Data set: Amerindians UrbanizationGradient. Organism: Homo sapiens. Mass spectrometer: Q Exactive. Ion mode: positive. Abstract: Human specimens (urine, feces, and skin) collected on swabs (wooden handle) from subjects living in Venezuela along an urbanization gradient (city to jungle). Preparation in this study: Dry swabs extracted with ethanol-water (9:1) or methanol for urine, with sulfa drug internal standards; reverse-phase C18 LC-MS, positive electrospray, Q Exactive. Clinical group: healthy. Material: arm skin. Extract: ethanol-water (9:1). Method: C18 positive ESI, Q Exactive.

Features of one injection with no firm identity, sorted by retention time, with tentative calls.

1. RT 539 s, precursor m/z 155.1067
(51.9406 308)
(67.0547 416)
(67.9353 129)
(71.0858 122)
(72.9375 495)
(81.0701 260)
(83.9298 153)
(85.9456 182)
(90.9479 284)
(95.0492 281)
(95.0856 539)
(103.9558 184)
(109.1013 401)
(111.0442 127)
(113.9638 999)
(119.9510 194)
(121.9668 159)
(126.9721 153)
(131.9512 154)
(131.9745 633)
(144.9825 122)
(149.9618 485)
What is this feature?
Ion C9H15O2+, likely [M+H]+ of C9H14O2; structure open. Some main peaks are unassigned, so the spectrum may be mixed.

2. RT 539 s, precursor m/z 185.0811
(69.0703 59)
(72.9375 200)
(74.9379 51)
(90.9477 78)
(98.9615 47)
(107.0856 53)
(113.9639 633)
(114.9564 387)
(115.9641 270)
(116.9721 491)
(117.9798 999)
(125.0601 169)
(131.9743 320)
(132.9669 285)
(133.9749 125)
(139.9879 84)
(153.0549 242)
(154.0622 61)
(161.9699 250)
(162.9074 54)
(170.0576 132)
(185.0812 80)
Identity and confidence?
Ion C9H13O4+, likely [M+H]+ of C9H12O4; structure open. Some main peaks are unassigned, so the spectrum may be mixed.

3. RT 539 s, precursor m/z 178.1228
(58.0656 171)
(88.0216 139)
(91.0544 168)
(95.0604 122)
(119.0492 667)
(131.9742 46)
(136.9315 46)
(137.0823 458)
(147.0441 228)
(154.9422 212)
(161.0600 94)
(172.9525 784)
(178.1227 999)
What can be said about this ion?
Best ion formula, uncertain: C11H16NO+. Another ion of the same compound would help confirm this.
